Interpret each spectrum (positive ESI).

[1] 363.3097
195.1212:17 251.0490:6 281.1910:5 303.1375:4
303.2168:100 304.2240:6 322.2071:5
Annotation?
Composition C20H43O5+; not identified further. A better scan would help confirm this. Some main peaks are unassigned, so the spectrum may be mixed. RT 1.8 min.

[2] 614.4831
89.0611:4 133.0858:10(C6H13O3+) 177.1118:6(C8H17O4+) 221.1382:2(C10H21O5+)
371.2267:2(C16H35O9+) 415.2534:39(C18H39O10+) 597.4539:6(C31H65O10+ (NH3 lost)) 614.4818:100(precursor)
Identity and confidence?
C31H68NO10+; most likely C31H64O10 as [M+NH4]+. No structure assigned. Estimated probability 0.85. RT 1.8 min.
Ranked candidates for C31H64O10 [M+NH4]+: CCCCCCCCCCCCCOCCOCCOCCOCCOCCOCCOCCOCCOCCO, p=0.05 | CCCCCCCC(CCCCC)OCCOCCOCCOCCOCCOCCOCCOCCOCCO, p=0.05 | CCCCCCCCCCCC(C)OCCOCCOCCOCCOCCOCCOCCOCCOCCO (in silico), p=0.03 | not listed, p=0.87

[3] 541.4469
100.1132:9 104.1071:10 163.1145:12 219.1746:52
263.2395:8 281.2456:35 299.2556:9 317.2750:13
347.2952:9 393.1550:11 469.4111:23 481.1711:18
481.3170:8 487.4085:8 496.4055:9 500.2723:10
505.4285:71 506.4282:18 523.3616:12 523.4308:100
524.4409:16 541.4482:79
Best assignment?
Tentative composition C32H61O6+. A better scan would help confirm this. RT 1.8 min.

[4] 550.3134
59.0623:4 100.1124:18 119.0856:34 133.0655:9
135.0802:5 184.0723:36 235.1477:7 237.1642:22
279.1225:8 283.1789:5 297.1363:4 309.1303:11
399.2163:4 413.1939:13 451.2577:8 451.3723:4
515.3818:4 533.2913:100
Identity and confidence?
Low-mass fragments fit 119.0856 C9H11+, 100.1124 C6H14N+. RT 1.7 min.

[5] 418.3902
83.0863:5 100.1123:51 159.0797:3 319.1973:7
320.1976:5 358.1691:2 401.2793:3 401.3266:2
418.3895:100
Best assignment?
Low-mass fragments fit 100.1123 C6H14N+, 83.0863 C6H11+. Candidate ion formulas, none certain: C24H52NO4+ (37% of fragment height). RT 1.8 min.

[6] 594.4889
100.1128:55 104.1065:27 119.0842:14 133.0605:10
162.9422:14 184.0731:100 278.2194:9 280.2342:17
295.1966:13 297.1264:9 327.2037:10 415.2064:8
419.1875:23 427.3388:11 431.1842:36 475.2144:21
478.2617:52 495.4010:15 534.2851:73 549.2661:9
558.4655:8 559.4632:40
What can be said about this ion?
Low-mass fragments fit 104.1065 C5H14NO+, 100.1128 C6H14N+. Commonly read as 104.1065 (choline), though other structures fit. RT 1.7 min.

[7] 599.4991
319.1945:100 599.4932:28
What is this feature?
Tentative composition C34H67N2O6+. Another ion of the same compound would help confirm this. RT 1.8 min.

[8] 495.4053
81.0720:3 119.0824:5 123.1187:3 175.1475:5(C13H19+)
279.2282:4 289.2491:5 317.2517:4 319.2611:3(C21H35O2+)
335.2544:4 361.3110:3(C24H41O2+) 375.3721:4 393.3692:13
417.3715:9(C28H49O2+ (C2H6O3 lost)) 423.3632:3(C30H47O+ (H8O4 lost)) 431.3864:11(C29H51O2+ (CH2O2 + H2O lost)) 431.4042:3
441.3735:35(C30H49O2+ (3 H2O lost)) 459.3821:29(C30H51O3+ (2 H2O lost)) 460.3450:4 477.1744:4
477.3936:57(C30H53O4+ (H2O lost)) 495.4054:100(precursor)
Which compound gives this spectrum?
C30H55O5+; most likely C30H54O5 as [M+H]+. No structure assigned. Estimated probability 0.81. RT 1.8 min.

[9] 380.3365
89.0608:16 133.0862:17 177.1126:7 195.1227:100(C8H19O5+)
363.3123:73(C20H43O5+ (NH3 lost)) 380.3375:43(precursor)
What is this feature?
[M+NH4]+ of C20H42O5; probably 3,6,9,12-Tetraoxatetracosan-1-ol, CCCCCCCCCCCCOCCOCCOCCOCCO or a near isomer. Likely class: Organooxygen compounds. Estimated probability 0.79. RT 1.7 min.
Ranked candidates for C20H42O5 [M+NH4]+: 3,6,9,12-Tetraoxatetracosan-1-ol, CCCCCCCCCCCCOCCOCCOCCOCCO, p=0.79 | 2-[2-[2-[2-(3-methylundecoxy)ethoxy]ethoxy]ethoxy]ethanol, CCCCCCCCC(C)CCOCCOCCOCCOCCO, p=0.04 | not listed, p=0.17

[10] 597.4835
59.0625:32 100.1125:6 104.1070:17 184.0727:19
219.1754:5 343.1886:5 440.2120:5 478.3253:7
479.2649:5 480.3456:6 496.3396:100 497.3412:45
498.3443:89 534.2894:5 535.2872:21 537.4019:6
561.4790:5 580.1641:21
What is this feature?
Low-mass fragments fit 104.1070 C5H14NO+, 100.1125 C6H14N+. Commonly read as 104.1070 (choline), though other structures fit. RT 1.6 min.

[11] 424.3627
89.0606:14 133.0857:23 177.1115:7 239.1485:100(C10H23O6+)
407.3362:53(C22H47O6+ (NH3 lost)) 424.3633:85(precursor)
Annotation?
[M+NH4]+ of C22H46O6; probably Laureth-5, CCCCCCCCCCCCOCCOCCOCCOCCOCCO or a near isomer. Likely class: Organooxygen compounds. Estimated probability 0.78. RT 1.7 min.
Ranked candidates for C22H46O6 [M+NH4]+: Laureth-5, CCCCCCCCCCCCOCCOCCOCCOCCOCCO, p=0.78 | CCCCCCCCCCC(C)OCCOCCOCCOCCOCCO, p=0.04 | not listed, p=0.18

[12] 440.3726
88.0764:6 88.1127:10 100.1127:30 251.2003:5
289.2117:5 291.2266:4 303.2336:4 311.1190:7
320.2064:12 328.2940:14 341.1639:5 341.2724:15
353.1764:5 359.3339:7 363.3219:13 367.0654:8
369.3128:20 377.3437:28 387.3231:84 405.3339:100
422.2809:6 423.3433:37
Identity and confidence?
Precursor loses H2O + NH3 to 405.3339. Low-mass fragments fit 100.1127 C6H14N+, 88.1127 C5H14N+, 88.0764 C4H10NO+. RT 1.7 min.

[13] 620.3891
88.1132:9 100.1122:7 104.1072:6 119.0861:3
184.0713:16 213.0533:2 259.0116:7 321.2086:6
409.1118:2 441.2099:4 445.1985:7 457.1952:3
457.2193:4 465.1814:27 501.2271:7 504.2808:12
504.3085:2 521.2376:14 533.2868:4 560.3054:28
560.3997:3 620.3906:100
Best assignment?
Tentative composition C31H59NO9P+. A better scan would help confirm this. RT 1.7 min.

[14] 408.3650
71.0875:1 88.1136:1 89.0597:2 100.1131:4
149.0232:9 151.0969:1(C6H15O4+) 177.1114:1 184.0684:2
195.1218:16(C8H19O5+) 223.1089:2 239.1469:2 240.1557:1
279.1571:2 325.1541:1 325.1719:2 363.3091:10(C20H43O5+ (C2H7N lost))
363.3245:1 390.2934:1 391.2085:1 391.2795:7
391.3428:3(C22H47O5+ (NH3 lost)) 408.3667:100(precursor)
Identity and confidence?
Tentative composition C22H50NO5+. Likely class: Organooxygen compounds. A better scan would help confirm this. Estimated probability 0.86. RT 1.7 min.

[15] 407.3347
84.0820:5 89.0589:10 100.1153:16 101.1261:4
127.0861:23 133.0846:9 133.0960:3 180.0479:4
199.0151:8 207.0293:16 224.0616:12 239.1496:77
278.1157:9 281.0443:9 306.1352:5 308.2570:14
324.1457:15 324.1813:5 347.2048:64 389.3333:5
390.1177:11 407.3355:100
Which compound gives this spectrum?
Tentative composition C22H47O6+. A better scan would help confirm this. RT 1.7 min.

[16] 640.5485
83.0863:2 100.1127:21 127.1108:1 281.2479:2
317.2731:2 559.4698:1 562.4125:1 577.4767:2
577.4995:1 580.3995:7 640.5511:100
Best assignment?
Low-mass fragments fit 100.1127 C6H14N+, 83.0863 C6H11+. RT 1.8 min.

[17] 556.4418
89.0610:6 133.0865:12(C6H13O3+) 177.1126:7(C8H17O4+) 221.1379:2(C10H21O5+)
327.2034:2(C14H31O8+) 371.2288:49(C16H35O9+) 498.3464:4 503.4103:5
521.4211:15 539.4212:14 556.4421:100(precursor)
What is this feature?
Tentatively Octaethylene glycol monododecyl ether, CCCCCCCCCCCCOCCOCCOCCOCCOCCOCCOCCOCCO or a related isomer (C28H58O9, [M+NH4]+). Likely class: Organooxygen compounds. Estimated probability 0.60. RT 1.6 min.
Ranked candidates for C28H58O9 [M+NH4]+: Octaethylene glycol monododecyl ether, CCCCCCCCCCCCOCCOCCOCCOCCOCCOCCOCCOCCO, p=0.60 | CCCCCCCCCCC(C)OCCOCCOCCOCCOCCOCCOCCOCCO (in silico), p=0.03 | not listed, p=0.37

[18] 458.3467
89.0589:2 100.1114:4 121.0658:5(C8H9O+) 133.0882:5
165.0924:6 199.1717:5 209.1199:3 217.1875:4
263.2361:4(C18H31O+) 278.2031:5 281.2480:4(C18H33O2+) 291.2331:5
297.2983:6 315.1813:35(C16H27O6+) 361.3304:9(C21H45O4+ (C4H3NO2 lost)) 378.3641:3
400.3543:6 423.3557:3 441.2336:4 441.3215:62(C25H45O6+ (NH3 lost))
458.3467:100(precursor)
Best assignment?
Tentative composition C25H48NO6+. Estimated probability 0.67. RT 1.6 min.
Ranked candidates for C25H44O6 [M+NH4]+: CCCCCCCCCc1ccc(OCCOCCOCCOCCOCCO)cc1, p=0.21 | CCCCCCC(C)(C)c1ccc(OCCOCCOCCOCCOCCO)cc1, p=0.15 | not listed, p=0.64

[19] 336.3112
89.0611:23 133.0857:10 151.0961:100(C6H15O4+) 319.2247:4
319.2852:45(C18H39O4+ (NH3 lost)) 336.3102:43(precursor)
Identity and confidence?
[M+NH4]+ of C18H38O4; probably Triethylene Glycol Monododecyl Ether, CCCCCCCCCCCCOCCOCCOCCO or a near isomer. Likely class: Organooxygen compounds. Estimated probability 0.70. RT 1.8 min.
Ranked candidates for C18H38O4 [M+NH4]+: Triethylene Glycol Monododecyl Ether, CCCCCCCCCCCCOCCOCCOCCO, p=0.70 | 2-[2-[2-(10-methylundecoxy)ethoxy]ethoxy]ethanol, CC(C)CCCCCCCCCOCCOCCOCCO, p=0.06 | 2-[2-[2-(3-methylundecoxy)ethoxy]ethoxy]ethanol, CCCCCCCCC(C)CCOCCOCCOCCO, p=0.05 | 2-[2-[2-(9-methylundecoxy)ethoxy]ethoxy]ethanol, CCC(C)CCCCCCCCOCCOCCOCCO, p=0.04 | 2-[2-[2-(5-methylundecoxy)ethoxy]ethoxy]ethanol, CCCCCCC(C)CCCCOCCOCCOCCO, p=0.03 | not listed, p=0.12

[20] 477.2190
117.0103:7 147.0180:6 165.0308:9(C5H10O4P+) 183.0412:19
229.0015:52(C5H11O6P2+) 379.1097:18 417.1618:5(C19H31O6P2+ (C3H8O lost)) 432.2165:10
435.1677:100(C19H33O7P2+ (C3H6 lost)) 477.2190:79(precursor)
Best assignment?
Tentative composition C22H39O7P2+. Estimated probability 0.74. RT 1.7 min.

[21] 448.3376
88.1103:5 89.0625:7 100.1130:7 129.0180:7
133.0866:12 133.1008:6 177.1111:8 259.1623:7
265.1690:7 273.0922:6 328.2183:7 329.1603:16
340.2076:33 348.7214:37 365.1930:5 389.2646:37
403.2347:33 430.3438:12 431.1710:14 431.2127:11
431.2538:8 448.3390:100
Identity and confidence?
Precursor loses C3H9N to 389.2646. Low-mass fragments fit 133.1008 C10H13+, 133.0866 C6H13O3+, 100.1130 C6H14N+. Commonly read as 133.0866 (polyethylene glycol unit), though other structures fit. RT 1.7 min.

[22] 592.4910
100.1134:12 277.2183:19 279.2321:54(C18H31O2+) 413.1926:9
436.1744:15 437.1779:22 447.3501:4 452.2589:5
461.3673:5 463.3686:6 492.2371:6 493.2392:12
512.4385:6 532.3506:6 539.4381:7 547.2632:10
557.4553:100(C36H61O4+ (H2O + NH3 lost)) 575.4625:14 592.4892:80(precursor)
What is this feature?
Tentative composition C36H66NO5+. A better scan would help confirm this. Estimated probability 0.73. RT 1.8 min.

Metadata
Species: Homo sapiens
Sample metadata: method: reversed-phase LC-MS, positive mode, QTOF; material: plasma; treatment: peak exercise; clinical group: scleroderma with PAH
Study: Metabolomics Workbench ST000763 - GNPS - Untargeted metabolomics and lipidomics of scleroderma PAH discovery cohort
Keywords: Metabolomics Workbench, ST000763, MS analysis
